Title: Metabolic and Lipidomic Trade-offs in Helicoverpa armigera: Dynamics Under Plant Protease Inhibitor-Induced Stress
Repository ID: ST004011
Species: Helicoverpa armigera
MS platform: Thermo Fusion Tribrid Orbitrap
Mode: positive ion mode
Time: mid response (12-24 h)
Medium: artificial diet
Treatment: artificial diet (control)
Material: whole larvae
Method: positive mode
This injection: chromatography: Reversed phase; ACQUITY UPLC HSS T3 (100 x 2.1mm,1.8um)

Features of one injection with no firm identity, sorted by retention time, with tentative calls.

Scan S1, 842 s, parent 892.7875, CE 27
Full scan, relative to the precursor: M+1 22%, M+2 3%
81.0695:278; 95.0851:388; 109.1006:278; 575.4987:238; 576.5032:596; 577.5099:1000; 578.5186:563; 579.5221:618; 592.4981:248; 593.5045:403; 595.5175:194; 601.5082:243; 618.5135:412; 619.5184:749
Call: Ion formula probably C55H104NO7+. Class: Glycerolipids. What was isolated is the M+2 isotope of that ion. Confidence 0.90.

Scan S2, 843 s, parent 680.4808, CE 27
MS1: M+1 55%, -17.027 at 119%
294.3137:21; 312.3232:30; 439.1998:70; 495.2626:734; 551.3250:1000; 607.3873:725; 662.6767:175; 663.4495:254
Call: Likely Tris(2,4-di-tert-butylphenyl)phosphate, CC(C)(C)c1ccc(OP(=O)(Oc2ccc(C(C)(C)C)cc2C(C)(C)C)Oc2ccc(C(C)(C)C)cc2C(C)(C)C)c(C(C)(C)C)c1 or a close isomer (C42H63O4P, [M+NH4]+). Class: Organic phosphoric acids and derivatives. Confidence 0.75.
Peak assignments: m/z 439.1998 C26H32O4P+; m/z 495.2626 C30H40O4P+ (C12H27N lost); m/z 551.3250 C34H48O4P+ (C8H19N lost); m/z 607.3873 C38H56O4P+ (C4H11N lost); m/z 663.4495 C42H64O4P+ (NH3 lost)
Chance of each structure for C42H63O4P [M+NH4]+: Tris(2,4-di-tert-butylphenyl)phosphate, CC(C)(C)c1ccc(OP(=O)(Oc2ccc(C(C)(C)C)cc2C(C)(C)C)Oc2ccc(C(C)(C)C)cc2C(C)(C)C)c(C(C)(C)C)c1 (0.35); tris(3,5-ditert-butylphenyl) phosphate, CC(C)(C)c1cc(OP(=O)(Oc2cc(C(C)(C)C)cc(C(C)(C)C)c2)Oc2cc(C(C)(C)C)cc(C(C)(C)C)c2)cc(C(C)(C)C)c1 (0.04); none of these (0.61)

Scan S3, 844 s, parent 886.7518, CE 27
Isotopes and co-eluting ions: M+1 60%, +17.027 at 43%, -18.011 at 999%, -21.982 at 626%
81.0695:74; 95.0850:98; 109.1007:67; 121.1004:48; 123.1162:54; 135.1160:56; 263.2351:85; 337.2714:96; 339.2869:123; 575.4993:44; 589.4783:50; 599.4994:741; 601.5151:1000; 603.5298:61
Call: Ion formula probably C55H100NO7+.
Peak assignments: m/z 81.0695 C6H9+; m/z 95.0850 C7H11+; m/z 109.1007 C8H13+; m/z 121.1004 C9H13+; m/z 123.1162 C9H15+; m/z 135.1160 C10H15+; m/z 263.2351 C18H31O+; m/z 337.2714 C21H37O3+; m/z 339.2869 C21H39O3+; m/z 575.4993 C37H67O4+; m/z 589.4783 C37H65O5+; m/z 599.4994 C39H67O4+; m/z 601.5151 C39H69O4+; m/z 603.5298 C39H71O4+

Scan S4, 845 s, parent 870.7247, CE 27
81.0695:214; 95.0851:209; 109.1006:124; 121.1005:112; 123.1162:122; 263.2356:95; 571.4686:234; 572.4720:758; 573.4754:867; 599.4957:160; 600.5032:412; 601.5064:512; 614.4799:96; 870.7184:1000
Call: Unassigned. The spectrum may be mixed.

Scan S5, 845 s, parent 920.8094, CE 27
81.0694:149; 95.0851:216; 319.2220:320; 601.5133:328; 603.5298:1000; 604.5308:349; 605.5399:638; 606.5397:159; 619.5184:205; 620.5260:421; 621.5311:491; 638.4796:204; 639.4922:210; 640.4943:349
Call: Ion formula probably C57H108NO7+. What was isolated is the M+2 isotope of that ion. Confidence 0.75. The spectrum may be mixed.

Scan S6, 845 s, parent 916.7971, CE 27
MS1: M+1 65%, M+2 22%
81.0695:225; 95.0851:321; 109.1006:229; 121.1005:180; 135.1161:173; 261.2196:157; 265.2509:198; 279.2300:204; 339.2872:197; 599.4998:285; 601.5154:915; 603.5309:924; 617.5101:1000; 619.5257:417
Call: Ion formula probably C57H106NO7+.
Peak assignments: m/z 81.0695 C6H9+; m/z 95.0851 C7H11+; m/z 109.1006 C8H13+; m/z 121.1005 C9H13+; m/z 135.1161 C10H15+; m/z 261.2196 C18H29O+; m/z 265.2509 C18H33O+; m/z 279.2300 C18H31O2+; m/z 339.2872 C21H39O3+; m/z 599.4998 C39H67O4+; m/z 601.5154 C39H69O4+; m/z 603.5309 C39H71O4+; m/z 617.5101 C39H69O5+; m/z 619.5257 C39H71O5+

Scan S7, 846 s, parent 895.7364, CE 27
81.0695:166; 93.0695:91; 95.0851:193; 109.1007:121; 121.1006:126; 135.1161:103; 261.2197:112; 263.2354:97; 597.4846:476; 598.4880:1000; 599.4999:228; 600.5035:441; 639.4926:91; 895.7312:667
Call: Ion formula probably C55H100NaO7+. The spectrum may be mixed.
Peak assignments: m/z 81.0695 C6H9+; m/z 93.0695 C7H9+; m/z 95.0851 C7H11+; m/z 109.1007 C8H13+; m/z 121.1006 C9H13+; m/z 135.1161 C10H15+; m/z 639.4926 C39H68NaO5+; m/z 895.7312 precursor

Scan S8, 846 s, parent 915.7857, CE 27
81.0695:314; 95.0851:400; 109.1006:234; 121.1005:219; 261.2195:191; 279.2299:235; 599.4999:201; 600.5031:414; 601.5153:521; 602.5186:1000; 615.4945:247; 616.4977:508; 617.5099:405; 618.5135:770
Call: Ion formula probably C57H104NO7+.

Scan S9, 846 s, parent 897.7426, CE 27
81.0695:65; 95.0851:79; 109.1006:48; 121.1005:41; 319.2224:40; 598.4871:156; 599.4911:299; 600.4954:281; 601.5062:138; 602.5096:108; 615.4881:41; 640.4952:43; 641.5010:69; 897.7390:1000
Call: Ion formula probably C57H101O7+. This ion alone may not settle the call. Confidence 0.55. The spectrum may be mixed.
Peak assignments: m/z 81.0695 C6H9+; m/z 95.0851 C7H11+; m/z 109.1006 C8H13+; m/z 121.1005 C9H13+; m/z 319.2224 C20H31O3+; m/z 599.4911 C35H67O7+; m/z 601.5062 C35H69O7+; m/z 615.4881 C39H67O5+; m/z 897.7390 precursor

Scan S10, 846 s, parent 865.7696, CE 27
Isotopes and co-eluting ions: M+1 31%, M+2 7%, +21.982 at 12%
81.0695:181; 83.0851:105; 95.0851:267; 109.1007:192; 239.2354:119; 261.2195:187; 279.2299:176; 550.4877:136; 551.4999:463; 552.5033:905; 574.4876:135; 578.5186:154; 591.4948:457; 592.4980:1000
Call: Ion formula probably C53H102NO7+.

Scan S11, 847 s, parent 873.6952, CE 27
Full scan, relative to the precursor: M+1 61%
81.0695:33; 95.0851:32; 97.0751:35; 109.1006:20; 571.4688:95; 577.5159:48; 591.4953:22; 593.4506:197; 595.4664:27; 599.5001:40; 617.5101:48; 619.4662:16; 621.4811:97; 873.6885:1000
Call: Ion formula probably C55H94NaO6+.
Peak assignments: m/z 81.0695 C6H9+; m/z 95.0851 C7H11+; m/z 109.1006 C8H13+; m/z 873.6885 precursor

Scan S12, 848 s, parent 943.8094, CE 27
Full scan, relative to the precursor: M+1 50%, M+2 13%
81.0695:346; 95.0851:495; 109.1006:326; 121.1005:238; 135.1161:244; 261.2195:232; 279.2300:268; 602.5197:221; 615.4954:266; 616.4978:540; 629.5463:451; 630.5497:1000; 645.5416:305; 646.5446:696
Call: Ion formula probably C58H107N2O7+. This ion alone may not settle the call. Confidence 0.74.
Peak assignments: m/z 81.0695 C6H9+; m/z 95.0851 C7H11+; m/z 109.1006 C8H13+; m/z 121.1005 C9H13+; m/z 135.1161 C10H15+; m/z 261.2195 C18H29O+; m/z 279.2300 C18H31O2+

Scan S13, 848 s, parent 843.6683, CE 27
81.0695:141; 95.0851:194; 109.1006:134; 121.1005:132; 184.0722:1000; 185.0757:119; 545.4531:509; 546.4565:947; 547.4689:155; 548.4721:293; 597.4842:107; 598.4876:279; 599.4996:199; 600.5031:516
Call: Likely the lipid PC 40:2 (C48H92NO8P, [M+H]+). What was isolated is the M+1 isotope of that ion. Confidence 0.85. The spectrum may be mixed.

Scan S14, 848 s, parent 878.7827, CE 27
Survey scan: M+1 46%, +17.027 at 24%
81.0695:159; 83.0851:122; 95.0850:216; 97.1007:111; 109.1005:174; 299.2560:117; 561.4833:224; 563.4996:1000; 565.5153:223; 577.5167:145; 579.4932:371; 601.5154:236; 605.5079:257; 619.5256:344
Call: C54H104NO7+; most likely C54H100O7 as [M+NH4]+. No structure assigned. Class: Glycerolipids. Confidence 0.90.
Peak assignments: m/z 81.0695 C6H9+; m/z 83.0851 C6H11+; m/z 95.0850 C7H11+; m/z 97.1007 C7H13+; m/z 109.1005 C8H13+; m/z 299.2560 C18H35O3+; m/z 561.4833 C36H65O4+; m/z 563.4996 C36H67O4+; m/z 565.5153 C36H69O4+; m/z 577.5167 C37H69O4+; m/z 579.4932 C36H67O5+; m/z 605.5079 C38H69O5+; m/z 619.5256 C39H71O5+

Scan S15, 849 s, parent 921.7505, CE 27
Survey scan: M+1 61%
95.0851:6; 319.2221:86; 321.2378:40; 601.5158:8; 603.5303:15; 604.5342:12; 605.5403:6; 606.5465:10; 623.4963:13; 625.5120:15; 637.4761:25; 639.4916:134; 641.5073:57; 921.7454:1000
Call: Ion formula probably C57H102NaO7+.
Peak assignments: m/z 95.0851 C7H11+; m/z 637.4761 C39H66NaO5+; m/z 921.7454 precursor
